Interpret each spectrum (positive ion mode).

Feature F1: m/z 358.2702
[69.0702,49] (C5H9+)
[70.0655,66] (C4H8N+)
[72.0810,61] (C4H10N+)
[81.0700,82] (C6H9+)
[84.0809,112] (C5H10N+)
[85.0646,40] (C5H9O+)
[86.0965,999] (C5H12N+)
[87.0997,62]
[89.0597,41]
[93.0700,86] (C7H9+)
[95.0856,60] (C7H11+)
[105.0696,41] (C8H9+)
[109.1011,70] (C8H13+)
[110.0601,45] (C6H8NO+)
[121.1013,47]
[123.1166,64] (C9H15+)
[126.0916,55] (C7H12NO+)
[130.0865,40] (C6H12NO2+)
[135.1166,40] (C10H15+)
[143.0943,43]
[199.1448,43] (C10H19N2O2+)
[199.1804,352] (C11H23N2O+)
[200.1833,49]
[204.0632,229]
[206.0420,54]
[227.1756,153] (C12H23N2O2+)
[245.1858,76] (C12H25N2O3+)
[246.0895,88]
[261.1225,63]
[313.1533,75]
[316.1255,171]
[329.1150,96]
Annotation: [M+H]+ of C18H35N3O4; a weak lead is Leu-Leu-Ile, CCC(C)C(NC(=O)C(CC(C)C)NC(=O)C(N)CC(C)C)C(=O)O or something close to it. Retention 2.6 min.

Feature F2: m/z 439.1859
[70.0655,272] (C4H8N+)
[72.0810,808] (C4H10N+)
[81.0699,71] (C6H9+)
[84.0443,64] (C4H6NO+)
[84.0809,343] (C5H10N+)
[86.0965,270] (C5H12N+)
[95.0488,73] (C6H7O+)
[109.0646,91] (C7H9O+)
[109.1008,72] (C8H13+)
[110.0708,92]
[116.0706,209] (C5H10NO2+)
[120.0802,79] (C8H10N+)
[130.0858,61] (C6H12NO2+)
[137.0597,467] (C8H9O2+)
[156.0764,77]
[175.0748,64] (C11H11O2+)
[185.0437,75] (C8H9O5+)
[201.0544,599] (C12H9O3+)
[202.0571,83]
[233.0909,111] (C12H13N2O3+)
[242.1749,999]
[243.1786,169]
[244.0596,71] (C13H10NO4+)
[256.0605,327] (C14H10NO4+)
[265.0845,80] (C17H13O3+)
[291.0639,155] (C18H11O4+)
[297.1105,75]
[298.1056,131]
[310.2360,91]
[316.1389,83]
[323.0910,551] (C19H15O5+)
[324.0929,104]
[394.1649,56] (C23H24NO5+ loss of CH3NO)
[422.1603,732] (C24H24NO6+ loss of NH3)
[423.1626,235]
[439.1845,875] (precursor)
Annotation: Likely formula C24H26N2O6 ([M+H]+, ion C24H27N2O6+). A better scan would help confirm this. Retention 2.6 min.

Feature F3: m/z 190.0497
[162.0549,999] (C9H8NO2+ loss of CO)
[163.0584,100]
[190.0497,848] (precursor)
Annotation: Likely Kynurenic acid, O=C(O)c1cc(=O)c2ccccc2[nH]1 (C10H7NO3, [M+H]+). Retention 2.7 min.
Structure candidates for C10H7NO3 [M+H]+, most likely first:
  0.79 Kynurenic acid, O=C(O)c1cc(=O)c2ccccc2[nH]1
  0.05 8-hydroxy-2-quinolinecarboxylic acid, O=C(O)c1ccc2cccc(O)c2n1
  0.16 other

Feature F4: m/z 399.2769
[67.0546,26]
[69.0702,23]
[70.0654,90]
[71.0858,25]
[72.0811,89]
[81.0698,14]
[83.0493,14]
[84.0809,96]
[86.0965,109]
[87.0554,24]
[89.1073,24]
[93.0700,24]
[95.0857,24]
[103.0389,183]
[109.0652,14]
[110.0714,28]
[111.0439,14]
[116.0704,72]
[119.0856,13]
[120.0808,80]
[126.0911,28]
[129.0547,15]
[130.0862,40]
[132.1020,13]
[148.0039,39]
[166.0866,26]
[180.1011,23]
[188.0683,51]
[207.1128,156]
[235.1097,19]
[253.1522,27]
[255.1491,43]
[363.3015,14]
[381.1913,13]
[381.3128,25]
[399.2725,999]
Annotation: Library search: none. No confident formula. Fragments with one fitting formula: 132.1020 C6H14NO2+, 129.0547 C6H9O3+, 120.0808 C8H10N+, 119.0856 C9H11+, 116.0704 C5H10NO2+, 109.0652 C7H9O+, 103.0389 C4H7O3+, 95.0857 C7H11+, 93.0700 C7H9+, 89.1073 C4H13N2+, 87.0554 C3H7N2O+, 86.0965 C5H12N+, 84.0809 C5H10N+, 83.0493 C5H7O+, 81.0698 C6H9+, 72.0811 C4H10N+, 71.0858 C5H11+, 70.0654 C4H8N+, 69.0702 C5H9+, 67.0546 C5H7+. Retention 2.7 min.

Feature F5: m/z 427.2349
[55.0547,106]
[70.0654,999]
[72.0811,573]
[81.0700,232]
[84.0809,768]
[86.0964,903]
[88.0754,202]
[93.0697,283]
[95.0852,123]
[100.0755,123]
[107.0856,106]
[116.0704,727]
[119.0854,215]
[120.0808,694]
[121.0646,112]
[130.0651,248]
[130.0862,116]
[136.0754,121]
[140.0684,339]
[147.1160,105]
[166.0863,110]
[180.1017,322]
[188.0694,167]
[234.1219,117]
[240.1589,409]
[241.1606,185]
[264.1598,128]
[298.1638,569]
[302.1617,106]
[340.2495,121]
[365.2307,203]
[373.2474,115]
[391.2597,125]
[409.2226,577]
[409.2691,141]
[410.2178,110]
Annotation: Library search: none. Candidate ion formulas, none certain: C23H31N4O4+ (score 0.11, explains 89%). Precursor loses HCl to 391.2597. Fragments with one fitting formula: 147.1160 C11H15+, 130.0862 C6H12NO2+, 130.0651 C9H8N+, 120.0808 C8H10N+, 119.0854 C9H11+, 116.0704 C5H10NO2+, 107.0856 C8H11+, 95.0852 C7H11+, 93.0697 C7H9+, 88.0754 C4H10NO+, 86.0964 C5H12N+, 84.0809 C5H10N+, 81.0700 C6H9+, 72.0811 C4H10N+, 70.0654 C4H8N+, 55.0547 C4H7+. Retention 2.7 min.

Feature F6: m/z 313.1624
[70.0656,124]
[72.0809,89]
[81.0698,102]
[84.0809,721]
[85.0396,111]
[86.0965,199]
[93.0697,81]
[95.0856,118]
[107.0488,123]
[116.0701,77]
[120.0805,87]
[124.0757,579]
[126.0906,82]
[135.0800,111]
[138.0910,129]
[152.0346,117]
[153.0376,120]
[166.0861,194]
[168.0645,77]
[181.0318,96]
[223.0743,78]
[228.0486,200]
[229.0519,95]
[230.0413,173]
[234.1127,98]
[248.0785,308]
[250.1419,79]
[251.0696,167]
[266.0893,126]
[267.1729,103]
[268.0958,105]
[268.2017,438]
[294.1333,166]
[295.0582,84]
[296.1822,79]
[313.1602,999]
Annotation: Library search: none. No confident formula. Fragments with one fitting formula: 124.0757 C7H10NO+, 120.0805 C8H10N+, 116.0701 C5H10NO2+, 95.0856 C7H11+, 93.0697 C7H9+, 86.0965 C5H12N+, 85.0396 C3H5N2O+, 84.0809 C5H10N+, 81.0698 C6H9+, 72.0809 C4H10N+, 70.0656 C4H8N+. Retention 2.7 min.

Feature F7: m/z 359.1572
[55.0547,30] (C4H7+)
[70.0654,69] (C4H8N+)
[72.0810,46] (C4H10N+)
[81.0700,99] (C6H9+)
[83.0491,46] (C5H7O+)
[84.0809,80] (C5H10N+)
[85.0651,41] (C5H9O+)
[86.0966,258] (C5H12N+)
[89.0597,54]
[93.0699,118] (C7H9+)
[95.0490,39] (C6H7O+)
[95.0855,83] (C7H11+)
[97.0648,38] (C6H9O+)
[105.0696,48] (C8H9+)
[107.0492,32] (C7H7O+)
[107.0856,66] (C8H11+)
[109.0646,30] (C7H9O+)
[109.1012,62] (C8H13+)
[111.0801,30] (C7H11O+)
[116.0708,40] (C5H10NO2+)
[119.0854,30] (C9H11+)
[120.0810,47] (C8H10N+)
[121.1012,75]
[123.1168,78] (C9H15+)
[125.0959,30] (C8H13O+)
[126.0915,54] (C7H12NO+)
[133.1014,47]
[135.1166,62] (C10H15+)
[145.1012,34] (C11H13+)
[147.1171,41] (C11H15+)
[199.1798,67]
[204.0631,422] (C9H11NNaO3+)
[205.0655,44]
[206.0421,102] (C8H9NNaO4+)
[221.0649,47] (C9H12NNaO4+•)
[359.1575,999] (precursor)
Annotation: Likely formula C17H24N2O5 ([M+Na]+, ion C17H24N2NaO5+). A better scan would help confirm this. Retention 2.7 min.

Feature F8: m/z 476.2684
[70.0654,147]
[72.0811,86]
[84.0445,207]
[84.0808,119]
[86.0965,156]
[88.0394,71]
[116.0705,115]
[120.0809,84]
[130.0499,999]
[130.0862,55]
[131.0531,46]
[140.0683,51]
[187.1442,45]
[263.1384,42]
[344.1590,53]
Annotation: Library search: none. No confident formula. Fragments with one fitting formula: 130.0499 C5H8NO3+, 120.0809 C8H10N+, 116.0705 C5H10NO2+, 88.0394 C3H6NO2+, 86.0965 C5H12N+, 84.0808 C5H10N+, 84.0445 C4H6NO+, 72.0811 C4H10N+, 70.0654 C4H8N+. Retention 2.7 min.

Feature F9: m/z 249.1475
[55.0547,42] (C4H7+)
[67.0544,74] (C5H7+)
[69.0702,76] (C5H9+)
[81.0700,88] (C6H9+)
[84.0809,93]
[91.0543,88] (C7H7+)
[93.0698,91] (C7H9+)
[95.0857,74] (C7H11+)
[97.0649,41] (C6H9O+)
[105.0697,99] (C8H9+)
[107.0855,110] (C8H11+)
[109.1012,155] (C8H13+)
[119.0854,41] (C9H11+)
[121.0646,41] (C8H9O+)
[121.1011,49]
[124.0868,54]
[133.1011,580]
[135.1166,58] (C10H15+)
[143.0858,53] (C11H11+)
[145.1009,46] (C11H13+)
[147.1163,40] (C11H15+)
[151.1118,494] (C10H15O+ loss of C5H6O2)
[153.1272,48] (C10H17O+ loss of C5H4O2)
[161.0959,99] (C11H13O+ loss of C4H8O2)
[169.1226,135] (C10H17O2+ loss of C5H4O)
[179.1067,273] (C11H15O2+ loss of C4H6O)
[197.1171,295] (C11H17O3+ loss of C4H4)
[215.1279,999]
[231.1381,59] (C15H19O2+ loss of H2O)
[249.1482,165] (precursor)
Annotation: Likely formula C15H20O3 ([M+H]+, ion C15H21O3+). Retention 2.7 min.

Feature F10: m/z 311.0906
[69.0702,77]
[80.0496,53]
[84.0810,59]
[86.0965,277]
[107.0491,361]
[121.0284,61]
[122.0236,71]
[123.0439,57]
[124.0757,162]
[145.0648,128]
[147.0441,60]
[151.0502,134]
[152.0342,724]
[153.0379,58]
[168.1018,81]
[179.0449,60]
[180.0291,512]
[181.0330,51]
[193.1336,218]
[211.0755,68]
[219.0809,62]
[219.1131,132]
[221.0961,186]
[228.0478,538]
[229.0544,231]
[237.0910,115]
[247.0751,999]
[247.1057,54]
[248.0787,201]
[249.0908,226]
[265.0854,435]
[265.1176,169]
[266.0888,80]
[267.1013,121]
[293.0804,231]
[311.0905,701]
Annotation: Likely calcium adduct ion: CaC12H19N2O5+. Retention 2.7 min.

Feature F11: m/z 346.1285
[67.0546,443] (C5H7+)
[69.0703,417] (C5H9+)
[70.0655,615] (C4H8N+)
[71.0494,429] (C4H7O+)
[79.0545,415] (C6H7+)
[81.0701,796] (C6H9+)
[84.0808,962] (C5H10N+)
[86.0965,800] (C5H12N+)
[93.0701,663] (C7H9+)
[95.0855,744] (C7H11+)
[97.0647,474] (C6H9O+)
[105.0700,444] (C8H9+)
[107.0492,491] (C7H7O+)
[107.0855,467] (C8H11+)
[109.0651,448] (C7H9O+)
[119.0855,455] (C9H11+)
[121.1011,546]
[123.0806,464] (C8H11O+)
[131.0858,554] (C10H11+)
[133.1012,500]
[135.1169,428] (C10H15+)
[145.1011,444] (C11H13+)
[149.0960,425] (C10H13O+)
[159.1170,416] (C12H15+)
[161.1320,404] (C12H17+)
[221.0928,594]
[240.0663,428] (C14H10NO3+)
[247.0755,933] (C17H11O2+ loss of CH9NO4)
[249.0903,443] (C17H13O2+ loss of CH7NO4)
[265.0858,940] (C17H13O3+ loss of CH7NO3)
[267.1022,470] (C17H15O3+ loss of CH5NO3)
[283.1694,520]
[291.1949,509]
[293.0803,999] (C18H13O4+ loss of 2 H2O + NH3)
[311.0909,662] (C18H15O5+ loss of H2O + NH3)
[327.0962,526]
Annotation: Tentative composition C18H20NO6+. This ion alone may not settle the call. Retention 2.7 min.

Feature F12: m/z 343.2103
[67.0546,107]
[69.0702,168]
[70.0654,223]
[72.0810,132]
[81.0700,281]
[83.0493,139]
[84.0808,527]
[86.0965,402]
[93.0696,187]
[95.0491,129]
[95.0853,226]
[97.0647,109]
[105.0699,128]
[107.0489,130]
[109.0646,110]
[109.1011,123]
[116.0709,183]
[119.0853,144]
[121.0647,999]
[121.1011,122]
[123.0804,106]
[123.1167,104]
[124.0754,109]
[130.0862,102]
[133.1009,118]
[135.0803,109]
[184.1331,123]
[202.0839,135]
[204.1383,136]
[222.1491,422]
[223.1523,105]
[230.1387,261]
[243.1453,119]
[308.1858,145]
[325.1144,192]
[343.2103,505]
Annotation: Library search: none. No confident formula. Fragments with one fitting formula: 123.1167 C9H15+, 119.0853 C9H11+, 116.0709 C5H10NO2+, 109.1011 C8H13+, 105.0699 C8H9+, 95.0853 C7H11+, 95.0491 C6H7O+, 93.0696 C7H9+, 86.0965 C5H12N+, 84.0808 C5H10N+, 83.0493 C5H7O+, 81.0700 C6H9+, 72.0810 C4H10N+, 70.0654 C4H8N+, 69.0702 C5H9+, 67.0546 C5H7+. Retention 2.7 min.

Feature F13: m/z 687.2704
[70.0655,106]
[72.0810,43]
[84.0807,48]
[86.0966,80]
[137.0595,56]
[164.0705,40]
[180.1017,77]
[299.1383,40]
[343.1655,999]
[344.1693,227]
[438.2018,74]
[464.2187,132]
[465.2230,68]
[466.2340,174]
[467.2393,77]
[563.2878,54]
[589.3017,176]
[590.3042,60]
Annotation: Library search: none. No confident formula. Fragments with one fitting formula: 86.0966 C5H12N+, 70.0655 C4H8N+. Retention 2.7 min.

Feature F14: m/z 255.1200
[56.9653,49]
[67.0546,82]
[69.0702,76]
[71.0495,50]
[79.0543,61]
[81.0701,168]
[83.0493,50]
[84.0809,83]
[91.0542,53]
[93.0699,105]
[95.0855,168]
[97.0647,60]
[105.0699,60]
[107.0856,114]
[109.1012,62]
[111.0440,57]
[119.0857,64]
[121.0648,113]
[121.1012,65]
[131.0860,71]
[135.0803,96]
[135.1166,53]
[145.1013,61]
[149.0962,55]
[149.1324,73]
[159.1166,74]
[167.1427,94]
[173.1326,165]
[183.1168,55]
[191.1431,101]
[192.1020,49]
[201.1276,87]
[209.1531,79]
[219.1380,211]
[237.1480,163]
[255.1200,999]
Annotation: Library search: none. No confident formula. Fragments with one fitting formula: 145.1013 C11H13+, 131.0860 C10H11+, 119.0857 C9H11+, 109.1012 C8H13+, 105.0699 C8H9+, 95.0855 C7H11+, 93.0699 C7H9+, 91.0542 C7H7+, 84.0809 C5H10N+, 83.0493 C5H7O+, 81.0701 C6H9+, 79.0543 C6H7+, 71.0495 C4H7O+, 69.0702 C5H9+, 67.0546 C5H7+. Retention 2.7 min.

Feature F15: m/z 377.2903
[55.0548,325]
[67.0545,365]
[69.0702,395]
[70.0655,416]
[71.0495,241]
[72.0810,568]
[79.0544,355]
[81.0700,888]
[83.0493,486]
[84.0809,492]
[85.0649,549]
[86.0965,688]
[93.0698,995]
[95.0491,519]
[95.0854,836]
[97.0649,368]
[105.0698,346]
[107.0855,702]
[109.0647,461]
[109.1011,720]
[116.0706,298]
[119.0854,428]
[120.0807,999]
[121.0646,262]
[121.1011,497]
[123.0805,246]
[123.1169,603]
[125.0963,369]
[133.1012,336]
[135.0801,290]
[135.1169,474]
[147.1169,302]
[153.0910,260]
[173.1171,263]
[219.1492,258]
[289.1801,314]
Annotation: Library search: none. Candidate ion formulas, none certain: C21H37N4O2+ (score 0.33, explains 100%). Fragments with one fitting formula: 147.1169 C11H15+, 135.1169 C10H15+, 125.0963 C8H13O+, 123.1169 C9H15+, 123.0805 C8H11O+, 120.0807 C8H10N+, 119.0854 C9H11+, 116.0706 C5H10NO2+, 109.1011 C8H13+, 107.0855 C8H11+, 105.0698 C8H9+, 97.0649 C6H9O+, 95.0854 C7H11+, 95.0491 C6H7O+, 93.0698 C7H9+, 86.0965 C5H12N+, 85.0649 C5H9O+, 84.0809 C5H10N+, 83.0493 C5H7O+, 81.0700 C6H9+, 79.0544 C6H7+, 72.0810 C4H10N+, 71.0495 C4H7O+, 70.0655 C4H8N+, 69.0702 C5H9+, 67.0545 C5H7+, 55.0548 C4H7+. Retention 2.7 min.

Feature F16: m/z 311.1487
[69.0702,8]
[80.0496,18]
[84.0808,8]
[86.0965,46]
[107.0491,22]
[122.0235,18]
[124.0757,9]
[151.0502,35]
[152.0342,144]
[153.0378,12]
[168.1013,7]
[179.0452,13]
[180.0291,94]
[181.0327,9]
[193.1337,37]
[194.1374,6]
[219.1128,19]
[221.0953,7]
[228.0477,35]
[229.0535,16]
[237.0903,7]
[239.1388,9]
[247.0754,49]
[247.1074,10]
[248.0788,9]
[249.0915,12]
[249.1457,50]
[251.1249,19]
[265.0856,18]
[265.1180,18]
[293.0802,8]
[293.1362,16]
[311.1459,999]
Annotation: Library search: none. No confident formula. Fragments with one fitting formula: 124.0757 C7H10NO+, 107.0491 C7H7O+, 86.0965 C5H12N+, 84.0808 C5H10N+, 80.0496 C5H6N+, 69.0702 C5H9+. Retention 2.7 min.

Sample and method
Sample origin: Mus musculus
MS platform: Q Exactive
Study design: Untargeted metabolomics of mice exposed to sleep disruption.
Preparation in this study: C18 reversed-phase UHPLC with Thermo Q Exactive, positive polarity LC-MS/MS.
Strain: C57BL/6N
Treatment: sleep disruption (group not specified)
Method: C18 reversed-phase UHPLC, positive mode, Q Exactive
Project: ONR MouseStudy
Tags: Sleep disruption
